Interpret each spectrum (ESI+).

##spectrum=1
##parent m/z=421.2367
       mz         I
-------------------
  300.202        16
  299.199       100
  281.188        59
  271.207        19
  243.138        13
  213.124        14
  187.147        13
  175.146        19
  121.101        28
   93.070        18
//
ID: C27H33O4+; most likely C27H32O4 as [M+H]+. No structure assigned. Confidence 0.88. Observed at 3.1 min.
Fragment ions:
93.070: C7H9+
175.146: C13H19+
187.147: C14H19+
243.138: C16H19O2+
281.188: C20H25O+
299.199: C20H27O2+

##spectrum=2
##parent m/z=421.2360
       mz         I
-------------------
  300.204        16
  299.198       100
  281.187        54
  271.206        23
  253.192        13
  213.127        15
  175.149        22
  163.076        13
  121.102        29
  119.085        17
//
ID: C27H33O4+; most likely C27H32O4 as [M+H]+. No structure assigned. Confidence 0.88. Observed at 3.1 min.
Fragment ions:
119.085: C9H11+
163.076: C10H11O2+
213.127: C15H17O+
271.206: C19H27O+
281.187: C20H25O+
299.198: C20H27O2+

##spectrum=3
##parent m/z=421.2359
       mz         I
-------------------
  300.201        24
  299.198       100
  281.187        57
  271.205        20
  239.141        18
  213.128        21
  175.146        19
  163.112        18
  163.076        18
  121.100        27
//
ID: C27H33O4+; most likely C27H32O4 as [M+H]+. No structure assigned. Confidence 0.86. Observed at 3.2 min.
Fragment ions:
163.076: C10H11O2+
163.112: C11H15O+
239.141: C17H19O+
271.205: C19H27O+
281.187: C20H25O+
299.198: C20H27O2+

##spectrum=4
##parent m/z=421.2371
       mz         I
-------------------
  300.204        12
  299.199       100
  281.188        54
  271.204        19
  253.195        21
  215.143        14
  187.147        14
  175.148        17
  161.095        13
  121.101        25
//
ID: C27H33O4+; most likely C27H32O4 as [M+H]+. No structure assigned. Confidence 0.87. Observed at 3.2 min.
Fragment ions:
161.095: C11H13O+
175.148: C13H19+
187.147: C14H19+
215.143: C15H19O+
253.195: C19H25+
271.204: C19H27O+
281.188: C20H25O+
299.199: C20H27O2+

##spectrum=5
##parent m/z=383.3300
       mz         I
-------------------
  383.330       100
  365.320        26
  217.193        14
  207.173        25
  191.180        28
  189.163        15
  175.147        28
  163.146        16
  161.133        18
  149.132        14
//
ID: Composition C27H43O+; not identified further. Confidence 0.99. Observed at 3.4 min.
Fragment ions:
149.132: C11H17+
175.147: C13H19+
189.163: C14H21+
207.173: C14H23O+
217.193: C16H25+
365.320: C27H41+
383.330: C27H43O+ precursor

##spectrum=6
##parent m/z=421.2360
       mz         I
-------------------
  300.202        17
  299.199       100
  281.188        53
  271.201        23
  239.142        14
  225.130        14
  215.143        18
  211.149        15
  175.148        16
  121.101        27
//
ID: C27H33O4+; most likely C27H32O4 as [M+H]+. No structure assigned. Confidence 0.87. Observed at 3.0 min.
Fragment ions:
175.148: C13H19+
215.143: C15H19O+
239.142: C17H19O+
281.188: C20H25O+
299.199: C20H27O2+

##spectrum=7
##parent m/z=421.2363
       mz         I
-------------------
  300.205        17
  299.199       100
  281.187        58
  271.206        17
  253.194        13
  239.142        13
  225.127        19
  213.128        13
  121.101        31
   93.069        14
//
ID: C27H33O4+; most likely C27H32O4 as [M+H]+. No structure assigned. Confidence 0.87. Observed at 3.0 min.
Fragment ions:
93.069: C7H9+
225.127: C16H17O+
239.142: C17H19O+
253.194: C19H25+
271.206: C19H27O+
281.187: C20H25O+
299.199: C20H27O2+

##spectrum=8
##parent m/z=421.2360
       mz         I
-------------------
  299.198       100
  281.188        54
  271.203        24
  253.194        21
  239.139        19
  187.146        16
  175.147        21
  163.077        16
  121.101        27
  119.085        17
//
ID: C27H33O4+; most likely C27H32O4 as [M+H]+. No structure assigned. Confidence 0.87. Observed at 3.2 min.
Fragment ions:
119.085: C9H11+
175.147: C13H19+
187.146: C14H19+
253.194: C19H25+
281.188: C20H25O+
299.198: C20H27O2+

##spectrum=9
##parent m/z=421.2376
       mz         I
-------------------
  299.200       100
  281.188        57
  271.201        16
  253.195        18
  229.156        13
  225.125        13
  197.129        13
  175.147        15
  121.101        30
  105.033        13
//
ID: C27H33O4+; most likely C27H32O4 as [M+H]+. No structure assigned. Confidence 0.87. Observed at 3.0 min.
Fragment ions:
105.033: C7H5O+
175.147: C13H19+
253.195: C19H25+
281.188: C20H25O+
299.200: C20H27O2+

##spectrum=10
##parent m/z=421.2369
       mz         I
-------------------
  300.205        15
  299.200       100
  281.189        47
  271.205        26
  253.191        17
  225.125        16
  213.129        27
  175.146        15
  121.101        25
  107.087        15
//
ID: C27H33O4+; most likely C27H32O4 as [M+H]+. No structure assigned. Confidence 0.87. Observed at 3.2 min.
Fragment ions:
175.146: C13H19+
225.125: C16H17O+
271.205: C19H27O+
281.189: C20H25O+
299.200: C20H27O2+

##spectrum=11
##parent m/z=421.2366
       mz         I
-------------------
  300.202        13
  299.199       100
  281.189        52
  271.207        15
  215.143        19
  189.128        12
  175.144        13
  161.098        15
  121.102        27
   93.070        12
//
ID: Low-mass fragments fit 93.070 C7H9+. No confident formula. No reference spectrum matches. Observed at 2.9 min.

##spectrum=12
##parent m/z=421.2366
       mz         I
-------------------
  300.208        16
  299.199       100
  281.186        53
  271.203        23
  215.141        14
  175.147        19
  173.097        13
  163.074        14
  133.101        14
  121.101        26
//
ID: C27H33O4+; most likely C27H32O4 as [M+H]+. No structure assigned. Confidence 0.87. Observed at 3.1 min.
Fragment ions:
163.074: C10H11O2+
173.097: C12H13O+
175.147: C13H19+
271.203: C19H27O+
299.199: C20H27O2+
300.208: C20H28O2+•

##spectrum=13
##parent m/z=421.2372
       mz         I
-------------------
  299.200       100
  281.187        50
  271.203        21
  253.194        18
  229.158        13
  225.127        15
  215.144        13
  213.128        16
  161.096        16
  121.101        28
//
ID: C27H33O4+; most likely C27H32O4 as [M+H]+. No structure assigned. Confidence 0.87. Observed at 3.0 min.
Fragment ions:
161.096: C11H13O+
215.144: C15H19O+
225.127: C16H17O+
229.158: C16H21O+
253.194: C19H25+
271.203: C19H27O+
299.200: C20H27O2+

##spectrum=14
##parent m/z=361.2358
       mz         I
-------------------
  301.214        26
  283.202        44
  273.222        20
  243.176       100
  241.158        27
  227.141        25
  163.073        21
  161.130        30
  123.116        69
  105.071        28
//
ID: Mass differences fit C2H4O2 to 301.214. Low-mass fragments fit 123.116 C9H15+. No confident formula. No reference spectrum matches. Observed at 3.5 min.

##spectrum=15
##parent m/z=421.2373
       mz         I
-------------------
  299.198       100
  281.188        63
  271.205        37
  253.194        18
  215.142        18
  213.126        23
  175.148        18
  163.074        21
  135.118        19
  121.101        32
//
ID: C27H33O4+; most likely C27H32O4 as [M+H]+. No structure assigned. Confidence 0.87. Observed at 3.1 min.
Fragment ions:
175.148: C13H19+
213.126: C15H17O+
215.142: C15H19O+
253.194: C19H25+
271.205: C19H27O+
281.188: C20H25O+
299.198: C20H27O2+

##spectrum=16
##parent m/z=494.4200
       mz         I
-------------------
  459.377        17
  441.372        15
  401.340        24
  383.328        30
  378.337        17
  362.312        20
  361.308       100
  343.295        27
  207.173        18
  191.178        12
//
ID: C30H56NO4+; most likely C30H52O4 as [M+NH4]+. No structure assigned. Confidence 0.89. Observed at 3.3 min.
Fragment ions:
191.178: C14H23+
207.173: C14H23O+
361.308: C24H41O2+
378.337: C24H44NO2+
383.328: C27H43O+
401.340: C27H45O2+
441.372: C30H49O2+

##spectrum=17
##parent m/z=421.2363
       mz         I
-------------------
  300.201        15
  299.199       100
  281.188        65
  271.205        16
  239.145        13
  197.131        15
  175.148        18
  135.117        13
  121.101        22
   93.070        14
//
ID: C27H33O4+; most likely C27H32O4 as [M+H]+. No structure assigned. Confidence 0.87. Observed at 3.1 min.
Fragment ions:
93.070: C7H9+
135.117: C10H15+
175.148: C13H19+
197.131: C15H17+
271.205: C19H27O+
281.188: C20H25O+
299.199: C20H27O2+

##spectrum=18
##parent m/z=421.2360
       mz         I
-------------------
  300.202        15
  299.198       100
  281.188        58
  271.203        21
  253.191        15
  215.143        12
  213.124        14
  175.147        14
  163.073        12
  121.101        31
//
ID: C27H33O4+; most likely C27H32O4 as [M+H]+. No structure assigned. Confidence 0.87. Observed at 3.0 min.
Fragment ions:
175.147: C13H19+
215.143: C15H19O+
281.188: C20H25O+
299.198: C20H27O2+

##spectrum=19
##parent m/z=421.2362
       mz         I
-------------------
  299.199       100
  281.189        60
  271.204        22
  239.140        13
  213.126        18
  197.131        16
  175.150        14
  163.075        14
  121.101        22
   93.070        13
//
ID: C27H33O4+; most likely C27H32O4 as [M+H]+. No structure assigned. Confidence 0.87. Observed at 3.2 min.
Fragment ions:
93.070: C7H9+
163.075: C10H11O2+
197.131: C15H17+
213.126: C15H17O+
271.204: C19H27O+
281.189: C20H25O+
299.199: C20H27O2+

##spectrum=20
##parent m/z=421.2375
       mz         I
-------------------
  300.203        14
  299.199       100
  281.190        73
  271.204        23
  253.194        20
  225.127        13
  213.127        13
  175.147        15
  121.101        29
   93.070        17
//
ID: C27H33O4+; most likely C27H32O4 as [M+H]+. No structure assigned. Confidence 0.88. Observed at 3.1 min.
Fragment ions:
93.070: C7H9+
175.147: C13H19+
213.127: C15H17O+
225.127: C16H17O+
253.194: C19H25+
271.204: C19H27O+
281.190: C20H25O+
299.199: C20H27O2+

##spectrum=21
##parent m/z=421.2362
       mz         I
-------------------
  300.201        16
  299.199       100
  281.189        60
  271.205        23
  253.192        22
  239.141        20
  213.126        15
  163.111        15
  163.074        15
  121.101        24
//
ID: C27H33O4+; most likely C27H32O4 as [M+H]+. No structure assigned. Confidence 0.88. Observed at 3.0 min.
Fragment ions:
163.111: C11H15O+
213.126: C15H17O+
239.141: C17H19O+
271.205: C19H27O+
281.189: C20H25O+
299.199: C20H27O2+

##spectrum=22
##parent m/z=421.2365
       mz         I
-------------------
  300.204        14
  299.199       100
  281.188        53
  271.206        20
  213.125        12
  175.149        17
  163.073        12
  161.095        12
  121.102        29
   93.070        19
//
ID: C27H33O4+; most likely C27H32O4 as [M+H]+. No structure assigned. Confidence 0.88. Observed at 3.0 min.
Fragment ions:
93.070: C7H9+
161.095: C11H13O+
213.125: C15H17O+
271.206: C19H27O+
281.188: C20H25O+
299.199: C20H27O2+

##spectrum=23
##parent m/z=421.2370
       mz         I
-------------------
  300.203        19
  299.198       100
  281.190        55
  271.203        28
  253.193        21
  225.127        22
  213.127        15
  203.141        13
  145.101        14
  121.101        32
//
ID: C27H33O4+; most likely C27H32O4 as [M+H]+. No structure assigned. Confidence 0.87. Observed at 3.0 min.
Fragment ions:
145.101: C11H13+
203.141: C14H19O+
213.127: C15H17O+
225.127: C16H17O+
253.193: C19H25+
271.203: C19H27O+
281.190: C20H25O+
299.198: C20H27O2+

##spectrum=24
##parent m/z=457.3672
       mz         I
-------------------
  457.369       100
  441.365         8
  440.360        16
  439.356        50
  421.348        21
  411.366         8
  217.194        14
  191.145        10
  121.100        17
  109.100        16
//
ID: C30H49O3+; most likely C30H48O3 as [M+H]+. No structure assigned. Confidence 0.83. Observed at 3.3 min.
Fragment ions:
109.100: C8H13+
217.194: C16H25+
421.348: C30H45O+
439.356: C30H47O2+
457.369: C30H49O3+ precursor
Possible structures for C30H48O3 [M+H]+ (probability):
Polpunonic acid, CC1C(=O)CCC2C1(C)CCC1C2(C)CCC2(C)C3CC(C)(C(=O)O)CCC3(C)CCC12C: 6%
3-oxolanost-7-en-26-oic acid, CC(CCCC(C)C1CCC2(C)C3=CCC4C(C)(C)C(=O)CCC4(C)C3CCC12C)C(=O)O: 5%
other: 89%

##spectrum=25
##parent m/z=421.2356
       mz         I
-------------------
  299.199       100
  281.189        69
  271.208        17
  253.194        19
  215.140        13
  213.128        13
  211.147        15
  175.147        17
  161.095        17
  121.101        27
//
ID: C27H33O4+; most likely C27H32O4 as [M+H]+. No structure assigned. Confidence 0.87. Observed at 3.1 min.
Fragment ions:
161.095: C11H13O+
175.147: C13H19+
211.147: C16H19+
213.128: C15H17O+
253.194: C19H25+
281.189: C20H25O+
299.199: C20H27O2+

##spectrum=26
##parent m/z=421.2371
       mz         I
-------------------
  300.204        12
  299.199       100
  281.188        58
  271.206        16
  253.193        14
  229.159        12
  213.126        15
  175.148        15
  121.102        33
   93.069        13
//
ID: C27H33O4+; most likely C27H32O4 as [M+H]+. No structure assigned. Confidence 0.88. Observed at 3.1 min.
Fragment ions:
93.069: C7H9+
175.148: C13H19+
213.126: C15H17O+
229.159: C16H21O+
253.193: C19H25+
271.206: C19H27O+
281.188: C20H25O+
299.199: C20H27O2+

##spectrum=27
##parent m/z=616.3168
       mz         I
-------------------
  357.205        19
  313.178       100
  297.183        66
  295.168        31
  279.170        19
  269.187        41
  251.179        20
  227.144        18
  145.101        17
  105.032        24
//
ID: Low-mass fragments fit 145.101 C11H13+. No confident formula. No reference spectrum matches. Observed at 2.7 min.

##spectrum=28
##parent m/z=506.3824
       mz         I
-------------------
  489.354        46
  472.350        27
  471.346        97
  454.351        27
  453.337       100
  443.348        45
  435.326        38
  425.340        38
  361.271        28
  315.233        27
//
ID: Best ion formula, uncertain: C30H52NO5+. Confidence 0.80. Observed at 3.4 min.
Fragment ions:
361.271: C23H37O3+
425.340: C29H45O2+
435.326: C30H43O2+
443.348: C29H47O3+
453.337: C30H45O3+
454.351: C26H48NO5+
471.346: C30H47O4+
489.354: C30H49O5+

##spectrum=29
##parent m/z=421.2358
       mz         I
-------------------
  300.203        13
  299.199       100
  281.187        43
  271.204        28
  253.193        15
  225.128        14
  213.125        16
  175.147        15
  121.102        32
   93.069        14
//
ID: C27H33O4+; most likely C27H32O4 as [M+H]+. No structure assigned. Confidence 0.87. Observed at 3.1 min.
Fragment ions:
93.069: C7H9+
175.147: C13H19+
253.193: C19H25+
271.204: C19H27O+
299.199: C20H27O2+

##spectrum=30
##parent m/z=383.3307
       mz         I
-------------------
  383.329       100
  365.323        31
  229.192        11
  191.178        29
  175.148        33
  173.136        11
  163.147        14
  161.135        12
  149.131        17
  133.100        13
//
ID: Best ion formula, uncertain: C27H43O+. The call may need more than this one scan. Observed at 3.3 min.

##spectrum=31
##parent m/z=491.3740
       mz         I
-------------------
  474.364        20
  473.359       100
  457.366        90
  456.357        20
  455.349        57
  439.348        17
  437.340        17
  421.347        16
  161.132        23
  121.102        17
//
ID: Best ion formula, uncertain: C30H51O5+. Confidence 0.76. Observed at 3.3 min.
Fragment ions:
161.132: C12H17+
437.340: C30H45O2+
455.349: C30H47O3+
456.357: C30H48O3+•
473.359: C30H49O4+

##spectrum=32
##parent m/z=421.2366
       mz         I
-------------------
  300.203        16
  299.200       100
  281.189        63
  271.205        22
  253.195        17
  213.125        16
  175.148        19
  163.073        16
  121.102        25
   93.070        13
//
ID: C27H33O4+; most likely C27H32O4 as [M+H]+. No structure assigned. Confidence 0.87. Observed at 3.1 min.
Fragment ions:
93.070: C7H9+
175.148: C13H19+
213.125: C15H17O+
253.195: C19H25+
271.205: C19H27O+
281.189: C20H25O+
299.200: C20H27O2+

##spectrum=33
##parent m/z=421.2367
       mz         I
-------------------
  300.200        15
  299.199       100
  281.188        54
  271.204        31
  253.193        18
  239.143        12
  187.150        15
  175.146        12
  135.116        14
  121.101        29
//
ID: C27H33O4+; most likely C27H32O4 as [M+H]+. No structure assigned. Confidence 0.87. Observed at 3.0 min.
Fragment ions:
135.116: C10H15+
239.143: C17H19O+
253.193: C19H25+
271.204: C19H27O+
281.188: C20H25O+
299.199: C20H27O2+

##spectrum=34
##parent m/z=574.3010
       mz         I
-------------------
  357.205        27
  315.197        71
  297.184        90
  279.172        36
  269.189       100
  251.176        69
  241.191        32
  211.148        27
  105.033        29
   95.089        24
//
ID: Best ion formula, uncertain: C31H44NO9+. Confidence 0.57. Observed at 2.9 min.
Fragment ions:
105.033: C7H5O+
211.148: C16H19+
269.189: C19H25O+
279.172: C20H23O+
297.184: C20H25O2+
315.197: C23H25N+•
357.205: C22H29O4+

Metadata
Source given for the study: eudicotyledons
MS platform: Maxis II q-TOF
Study design: Untargeted LC-MS/MS profiling of various Euphorbia species and plant parts (stems, trunks, pools) with QC and solvent blank runs. The design compares species, with no intervention.
Preparation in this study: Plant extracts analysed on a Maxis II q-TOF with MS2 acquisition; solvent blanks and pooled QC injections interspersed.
Title: Various plant parts
